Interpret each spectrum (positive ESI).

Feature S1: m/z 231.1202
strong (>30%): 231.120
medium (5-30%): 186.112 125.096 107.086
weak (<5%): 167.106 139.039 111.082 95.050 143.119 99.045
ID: Composition C9H20NaO5+; not identified further. Another ion of the same compound would help confirm this. Elutes at 1.3 min.

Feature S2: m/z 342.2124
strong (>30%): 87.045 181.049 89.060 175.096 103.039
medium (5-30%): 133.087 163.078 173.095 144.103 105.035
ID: C14H32NO8+; most likely C14H28O8 as [M+NH4]+. No structure assigned. A better scan would help confirm this. Elutes at 1.4 min.
Assigned peaks: 87.045 = C4H7O2+ | 89.060 = C4H9O2+ | 103.039 = C4H7O3+ | 175.096 = C8H15O4+ | 181.049 = C9H9O4+

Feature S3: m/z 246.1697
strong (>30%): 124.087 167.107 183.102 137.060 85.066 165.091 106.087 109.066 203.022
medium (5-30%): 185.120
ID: Best ion formula, uncertain: C12H24NO4+. Elutes at 1.4 min.

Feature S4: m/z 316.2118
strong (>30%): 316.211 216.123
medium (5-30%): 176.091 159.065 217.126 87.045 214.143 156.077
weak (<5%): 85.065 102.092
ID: [M+H]+ of C16H29NO5; best candidate, uncertain: COC(=O)CCC(=O)OCCN1C(C)(C)CC(O)CC1(C)C. Elutes at 1.4 min.
Ranked candidates for C16H29NO5 [M+H]+: 0.63 COC(=O)CCC(=O)OCCN1C(C)(C)CC(O)CC1(C)C | 0.06 C=C(CC(=O)OC)OOCCN1C(C)(C)CC(O)CC1(C)C | 0.03 COC(=O)CCC(=O)OCCN1C(C)(C)CCC(O)C1(C)C | 0.28 something else
Assigned peaks: 85.065 = C5H9O+ | 87.045 = C4H7O2+ | 102.092 = C5H12NO+ | 159.065 = C7H11O4+ | 176.091 = C7H14NO4+ | 214.143 = C11H20NO3+ | 216.123 = C10H18NO4+ | 316.211 = precursor

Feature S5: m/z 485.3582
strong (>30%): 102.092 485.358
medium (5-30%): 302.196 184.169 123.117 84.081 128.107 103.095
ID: Likely CC1(C)CC(OC(=O)CCC(=O)OC2CC(C)(C)N(CCO)C(C)(C)C2)CC(C)(C)N1CCO (C26H48N2O6, [M+H]+). Class: Piperidines. Elutes at 1.4 min.
Ranked candidates for C26H48N2O6 [M+H]+: 0.72 CC1(C)CC(OC(=O)CCC(=O)OC2CC(C)(C)N(CCO)C(C)(C)C2)CC(C)(C)N1CCO | 0.04 CCON1C(C)(C)CC(OC(=O)CCC(=O)OC2CC(C)(C)N(OCC)C(C)(C)C2)CC1(C)C | 0.24 something else
Assigned peaks: 84.081 = C5H10N+ tetrahydropyridinium (piperidine type) | 102.092 = C5H12NO+ | 123.117 = C9H15+ | 128.107 = C7H14NO+ | 184.169 = C11H22NO+ | 302.196 = C15H28NO5+ | 485.358 = precursor

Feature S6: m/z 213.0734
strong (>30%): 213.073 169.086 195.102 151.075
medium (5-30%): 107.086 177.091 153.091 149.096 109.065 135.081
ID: Best ion formula, uncertain: C8H14NaO5+. Another ion of the same compound would help confirm this. Elutes at 1.4 min.

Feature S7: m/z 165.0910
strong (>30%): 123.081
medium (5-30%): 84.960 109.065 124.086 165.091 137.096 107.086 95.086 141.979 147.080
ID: C10H13O2+; most likely C10H12O2 as [M+H]+. No structure assigned. Elutes at 1.4 min.
Assigned peaks: 95.086 = C7H11+ (C3H2O2 lost) | 107.086 = C8H11+ (C2H2O2 lost) | 109.065 = C7H9O+ (C3H4O lost) | 123.081 = C8H11O+ (C2H2O lost) | 137.096 = C9H13O+ (CO lost) | 147.080 = C10H11O+ (H2O lost) | 165.091 = precursor

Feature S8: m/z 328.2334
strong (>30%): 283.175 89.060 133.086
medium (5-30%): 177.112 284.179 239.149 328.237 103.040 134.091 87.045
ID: [M+NH4]+ of C14H30O7; best candidate, uncertain: CCOCCOCCOCCOCCOCCOCCO. Class: Organooxygen compounds. Elutes at 1.4 min.
Ranked candidates for C14H30O7 [M+NH4]+: 0.61 CCOCCOCCOCCOCCOCCOCCO | 0.39 something else
Assigned peaks: 89.060 = C4H9O2+ | 177.112 = C8H17O4+ | 239.149 = C10H23O6+ (C4H11NO lost) | 283.175 = C12H27O7+ (C2H7N lost) | 328.237 = precursor

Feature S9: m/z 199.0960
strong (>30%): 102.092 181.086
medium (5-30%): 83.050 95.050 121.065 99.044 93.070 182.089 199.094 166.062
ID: C10H15O4+; most likely C10H14O4 as [M+H]+. No structure assigned. Elutes at 1.4 min.
Assigned peaks: 83.050 = C5H7O+ | 93.070 = C7H9+ | 95.050 = C6H7O+ | 99.044 = C5H7O2+ | 121.065 = C8H9O+ (C2H6O3 lost) | 181.086 = C10H13O3+ (H2O lost)

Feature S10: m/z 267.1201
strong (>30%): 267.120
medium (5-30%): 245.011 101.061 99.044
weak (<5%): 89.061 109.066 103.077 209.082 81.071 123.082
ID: Best ion formula, uncertain: C12H20NaO5+. A better scan would help confirm this. Elutes at 1.4 min.

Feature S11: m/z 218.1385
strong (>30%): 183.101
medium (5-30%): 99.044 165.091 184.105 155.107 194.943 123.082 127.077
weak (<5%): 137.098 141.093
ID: C10H20NO4+; most likely C10H16O4 as [M+NH4]+. No structure assigned. A better scan would help confirm this. Elutes at 1.4 min.
Ranked candidates for C10H16O4 [M+NH4]+: 0.21 6,9-dioxo-decanoic acid, CC(=O)CCC(=O)CCCCC(=O)O | 0.79 something else
Assigned peaks: 99.044 = C5H7O2+ | 155.107 = C9H15O2+ (CH5NO2 lost) | 165.091 = C10H13O2+ (2 H2O + NH3 lost) | 183.101 = C10H15O3+ (H2O + NH3 lost)

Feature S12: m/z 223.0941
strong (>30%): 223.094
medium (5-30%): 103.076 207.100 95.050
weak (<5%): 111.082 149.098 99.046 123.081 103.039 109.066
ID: Composition C10H16NaO4+; not identified further. A better scan would help confirm this. Elutes at 1.4 min.

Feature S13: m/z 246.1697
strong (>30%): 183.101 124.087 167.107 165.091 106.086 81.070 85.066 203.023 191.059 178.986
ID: Best ion formula, uncertain: C12H24NO4+. Elutes at 1.5 min.

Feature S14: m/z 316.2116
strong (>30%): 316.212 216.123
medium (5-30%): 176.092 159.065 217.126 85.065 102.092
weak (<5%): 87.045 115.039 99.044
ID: [M+H]+ of C16H29NO5; best candidate, uncertain: COC(=O)CCC(=O)OCCN1C(C)(C)CC(O)CC1(C)C. Elutes at 1.5 min.
Ranked candidates for C16H29NO5 [M+H]+: 0.65 COC(=O)CCC(=O)OCCN1C(C)(C)CC(O)CC1(C)C | 0.06 C=C(CC(=O)OC)OOCCN1C(C)(C)CC(O)CC1(C)C | 0.03 COC(=O)CCC(=O)OCCN1C(C)(C)CCC(O)C1(C)C | 0.26 something else
Assigned peaks: 85.065 = C5H9O+ | 87.045 = C4H7O2+ | 99.044 = C5H7O2+ | 102.092 = C5H12NO+ | 115.039 = C5H7O3+ | 159.065 = C7H11O4+ | 176.092 = C7H14NO4+ | 216.123 = C10H18NO4+ | 316.212 = precursor

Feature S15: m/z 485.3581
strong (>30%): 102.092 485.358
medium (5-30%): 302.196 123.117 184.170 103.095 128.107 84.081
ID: Likely CC1(C)CC(OC(=O)CCC(=O)OC2CC(C)(C)N(CCO)C(C)(C)C2)CC(C)(C)N1CCO (C26H48N2O6, [M+H]+). Class: Piperidines. Elutes at 1.5 min.
Ranked candidates for C26H48N2O6 [M+H]+: 0.72 CC1(C)CC(OC(=O)CCC(=O)OC2CC(C)(C)N(CCO)C(C)(C)C2)CC(C)(C)N1CCO | 0.04 CCON1C(C)(C)CC(OC(=O)CCC(=O)OC2CC(C)(C)N(OCC)C(C)(C)C2)CC1(C)C | 0.24 something else
Assigned peaks: 84.081 = C5H10N+ tetrahydropyridinium (piperidine type) | 102.092 = C5H12NO+ | 123.117 = C9H15+ | 128.107 = C7H14NO+ | 184.170 = C11H22NO+ | 302.196 = C15H28NO5+ | 485.358 = precursor

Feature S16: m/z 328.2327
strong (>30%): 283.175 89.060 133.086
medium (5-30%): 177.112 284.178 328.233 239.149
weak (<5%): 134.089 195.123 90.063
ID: [M+NH4]+ of C14H30O7; best candidate, uncertain: CCOCCOCCOCCOCCOCCOCCO. Class: Organooxygen compounds. Elutes at 1.5 min.
Ranked candidates for C14H30O7 [M+NH4]+: 0.62 CCOCCOCCOCCOCCOCCOCCO | 0.38 something else
Assigned peaks: 89.060 = C4H9O2+ | 177.112 = C8H17O4+ | 195.123 = C8H19O5+ | 239.149 = C10H23O6+ (C4H11NO lost) | 283.175 = C12H27O7+ (C2H7N lost) | 328.233 = precursor

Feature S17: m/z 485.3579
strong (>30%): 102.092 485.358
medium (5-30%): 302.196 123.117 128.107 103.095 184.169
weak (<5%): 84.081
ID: Likely CC1(C)CC(OC(=O)CCC(=O)OC2CC(C)(C)N(CCO)C(C)(C)C2)CC(C)(C)N1CCO (C26H48N2O6, [M+H]+). Class: Piperidines. Elutes at 1.6 min.
Ranked candidates for C26H48N2O6 [M+H]+: 0.72 CC1(C)CC(OC(=O)CCC(=O)OC2CC(C)(C)N(CCO)C(C)(C)C2)CC(C)(C)N1CCO | 0.04 CCON1C(C)(C)CC(OC(=O)CCC(=O)OC2CC(C)(C)N(OCC)C(C)(C)C2)CC1(C)C | 0.24 something else
Assigned peaks: 84.081 = C5H10N+ tetrahydropyridinium (piperidine type) | 102.092 = C5H12NO+ | 123.117 = C9H15+ | 128.107 = C7H14NO+ | 184.169 = C11H22NO+ | 302.196 = C15H28NO5+ | 485.358 = precursor

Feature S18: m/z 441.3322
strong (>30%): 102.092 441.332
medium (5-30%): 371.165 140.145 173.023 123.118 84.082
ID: C24H45N2O5+; most likely C24H44N2O5 as [M+H]+. No structure assigned. Class: Piperidines. A better scan would help confirm this. Elutes at 1.6 min.
Ranked candidates for C24H44N2O5 [M+H]+: 0.10 CC1(C)CC(OC(=O)CCC(=O)OC2CC(C)(C)N(CCO)C(C)(C)C2)CC(C)(C)N1 (in silico) | 0.90 something else
Assigned peaks: 102.092 = C5H12NO+ | 441.332 = precursor

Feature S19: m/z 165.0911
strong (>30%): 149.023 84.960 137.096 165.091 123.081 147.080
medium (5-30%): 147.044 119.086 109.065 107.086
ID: Composition C10H13O2+; not identified further. Elutes at 1.6 min.
Ranked candidates: 0.07 1-phenylethyl acetate, CC(=O)OC(C)c1ccccc1 as [M+H]+ | 0.06 Furfuryl pentanoate, CCCCC(=O)OCc1ccco1 as [M+H-H2O]+ | 0.87 something else
Assigned peaks: 107.086 = C8H11+ (C2H2O2 lost) | 109.065 = C7H9O+ (C3H4O lost) | 119.086 = C9H11+ (CH2O2 lost) | 123.081 = C8H11O+ (C2H2O lost) | 137.096 = C9H13O+ (CO lost) | 147.080 = C10H11O+ (H2O lost) | 165.091 = precursor

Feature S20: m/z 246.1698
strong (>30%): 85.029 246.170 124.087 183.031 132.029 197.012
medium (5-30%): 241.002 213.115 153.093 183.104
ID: Best ion formula, uncertain: C12H24NO4+. Much of the strong signal is not assigned to this ion. Elutes at 1.7 min.

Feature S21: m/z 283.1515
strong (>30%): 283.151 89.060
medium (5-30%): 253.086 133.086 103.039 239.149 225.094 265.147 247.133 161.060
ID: Best ion formula, uncertain: C13H24NaO5+. Elutes at 1.7 min.
Assigned peaks: 89.060 = C4H9O2+ | 103.039 = C4H7O3+ | 283.151 = precursor

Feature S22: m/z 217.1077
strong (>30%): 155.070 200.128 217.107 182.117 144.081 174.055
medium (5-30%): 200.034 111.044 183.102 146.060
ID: Composition C10H17O5+; not identified further. A better scan would help confirm this. Much of the strong signal is not assigned to this ion. Elutes at 1.7 min.

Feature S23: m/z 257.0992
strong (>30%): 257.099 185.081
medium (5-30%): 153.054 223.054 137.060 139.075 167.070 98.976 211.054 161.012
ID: C10H18NaO6+; most likely C10H18O6 as [M+Na]+. No structure assigned. Another ion of the same compound would help confirm this. Elutes at 1.8 min.
Assigned peaks: 137.060 = C8H9O2+ | 139.075 = C8H11O2+ | 153.054 = C8H9O3+ | 167.070 = C9H11O3+ (CH7NaO3 lost) | 185.081 = C9H13O4+ (CH5NaO2 lost) | 257.099 = precursor

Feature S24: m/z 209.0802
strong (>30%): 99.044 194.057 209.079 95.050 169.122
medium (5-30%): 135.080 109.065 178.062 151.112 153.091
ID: C11H13O4+; most likely C11H12O4 as [M+H]+. No structure assigned. Elutes at 1.9 min.
Ranked candidates for C11H12O4 [M+H]+: 0.21 4,6,7-trimethoxy-1-benzofuran, COc1cc(OC)c2ccoc2c1OC | 0.04 4,5,7-trimethoxy-2-benzofuran, COc1cc(OC)c2cocc2c1OC | 0.04 4,5,6-trimethoxy-1-benzofuran, COc1cc2occc2c(OC)c1OC | 0.71 something else
Assigned peaks: 95.050 = C6H7O+ | 99.044 = C5H7O2+ | 109.065 = C7H9O+ | 135.080 = C9H11O+ (C2H2O3 lost) | 153.091 = C9H13O2+ (C2O2 lost) | 178.062 = C10H10O3+• | 194.057 = C10H10O4+• | 209.079 = precursor

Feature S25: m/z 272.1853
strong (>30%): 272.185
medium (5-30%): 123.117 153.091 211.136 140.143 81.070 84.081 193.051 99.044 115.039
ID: Best ion formula, uncertain: C14H26NO4+. Elutes at 1.9 min.
Assigned peaks: 81.070 = C6H9+ | 84.081 = C5H10N+ | 99.044 = C5H7O2+ | 115.039 = C5H7O3+ | 123.117 = C9H15+ | 140.143 = C9H18N+ | 153.091 = C9H13O2+ | 272.185 = precursor

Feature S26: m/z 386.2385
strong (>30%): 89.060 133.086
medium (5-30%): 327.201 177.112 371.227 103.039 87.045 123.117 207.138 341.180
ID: C16H36NO9+; most likely C16H32O9 as [M+NH4]+. No structure assigned. A better scan would help confirm this. Elutes at 1.9 min.
Ranked candidates for C16H32O9 [M+NH4]+: 0.10 CCOC(=O)COCCOCCOCCOCCOCCOCCO | 0.90 something else
Assigned peaks: 87.045 = C4H7O2+ | 89.060 = C4H9O2+ | 103.039 = C4H7O3+ | 123.117 = C9H15+ | 177.112 = C8H17O4+ | 207.138 = C13H19O2+ | 327.201 = C14H31O8+ (C2H5NO lost) | 341.180 = C14H29O9+ (C2H7N lost)

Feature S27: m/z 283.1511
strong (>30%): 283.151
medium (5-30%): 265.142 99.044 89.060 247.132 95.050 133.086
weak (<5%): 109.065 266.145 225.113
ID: C13H24NaO5+; most likely C13H24O5 as [M+Na]+. No structure assigned. A better scan would help confirm this. Elutes at 1.9 min.
Assigned peaks: 89.060 = C4H9O2+ | 95.050 = C6H7O+ | 99.044 = C5H7O2+ | 109.065 = C7H9O+ | 265.142 = C13H22NaO4+ (H2O lost) | 283.151 = precursor

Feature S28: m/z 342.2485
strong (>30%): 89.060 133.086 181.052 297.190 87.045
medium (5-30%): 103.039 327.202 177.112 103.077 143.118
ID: C15H36NO7+; most likely C15H32O7 as [M+NH4]+. No structure assigned. Elutes at 2.0 min.
Assigned peaks: 87.045 = C4H7O2+ | 89.060 = C4H9O2+ | 103.039 = C4H7O3+ | 177.112 = C8H17O4+ | 297.190 = C13H29O7+ (C2H7N lost)

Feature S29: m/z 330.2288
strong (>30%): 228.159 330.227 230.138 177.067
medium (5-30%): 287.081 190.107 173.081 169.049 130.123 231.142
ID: Best ion formula, uncertain: C17H32NO5+. A better scan would help confirm this. Elutes at 2.0 min.
Ranked candidates for C17H31NO5 [M+H]+: 0.08 CCOC(=O)CCC(=O)OCCN1C(C)(C)CC(O)CC1(C)C (in silico) | 0.05 CCOC(=O)CCC(=O)OC(C)N1C(C)(C)CC(O)CC1(C)C | 0.87 something else
Assigned peaks: 130.123 = C7H16NO+ | 169.049 = C8H9O4+ | 173.081 = C8H13O4+ | 190.107 = C8H16NO4+ | 228.159 = C12H22NO3+ | 230.138 = C11H20NO4+ | 330.227 = precursor

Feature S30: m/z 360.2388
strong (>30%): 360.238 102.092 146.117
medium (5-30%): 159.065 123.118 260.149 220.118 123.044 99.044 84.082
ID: C18H34NO6+; most likely C18H33NO6 as [M+H]+. No structure assigned. A better scan would help confirm this. Elutes at 2.0 min.
Ranked candidates for C18H33NO6 [M+H]+: 0.10 COC(=O)CCC(=O)OCCOCCN1C(C)(C)CC(O)CC1(C)C (in silico) | 0.06 COC(=O)CCC(=O)OC1CC(C)(C)N(OCC(C)(C)O)C(C)(C)C1 | 0.84 something else
Assigned peaks: 99.044 = C5H7O2+ | 102.092 = C5H12NO+ | 123.044 = C7H7O2+ | 146.117 = C7H16NO2+ | 159.065 = C7H11O4+ | 220.118 = C9H18NO5+ | 260.149 = C12H22NO5+ | 360.238 = precursor

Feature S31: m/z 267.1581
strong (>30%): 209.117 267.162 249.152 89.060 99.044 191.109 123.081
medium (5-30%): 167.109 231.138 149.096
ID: C15H23O4+; most likely C15H22O4 as [M+H]+. No structure assigned. Elutes at 2.0 min.
Assigned peaks: 99.044 = C5H7O2+ | 123.081 = C8H11O+ | 149.096 = C10H13O+ | 209.117 = C12H17O3+ (C3H6O lost) | 231.138 = C15H19O2+ (2 H2O lost) | 267.162 = precursor

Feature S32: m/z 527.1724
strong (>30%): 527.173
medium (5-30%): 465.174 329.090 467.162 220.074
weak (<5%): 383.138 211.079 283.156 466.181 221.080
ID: Best ion formula, uncertain: C22H32NaO13+. Elutes at 2.0 min.

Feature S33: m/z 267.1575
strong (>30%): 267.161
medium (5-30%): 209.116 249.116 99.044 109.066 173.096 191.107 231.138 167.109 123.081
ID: Losses from the precursor: 2 H2O to 231.138. Small ions: 123.081 C8H11O+, 99.044 C5H7O2+. Elutes at 2.1 min.

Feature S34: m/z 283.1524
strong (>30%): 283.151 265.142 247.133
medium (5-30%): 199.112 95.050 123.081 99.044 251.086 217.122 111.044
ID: Losses from the precursor: H2O to 265.142, 2 H2O to 247.133. Small ions: 123.081 C8H11O+, 111.044 C6H7O2+, 99.044 C5H7O2+, 95.050 C6H7O+. Elutes at 2.1 min.

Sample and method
Listed for the study as a whole: Homo sapiens, environmental samples
Instrument: Orbitrap (Q-Exactive)
Preparation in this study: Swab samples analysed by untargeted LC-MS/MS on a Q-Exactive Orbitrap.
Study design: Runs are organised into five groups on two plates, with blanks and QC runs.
Run details: material: swab
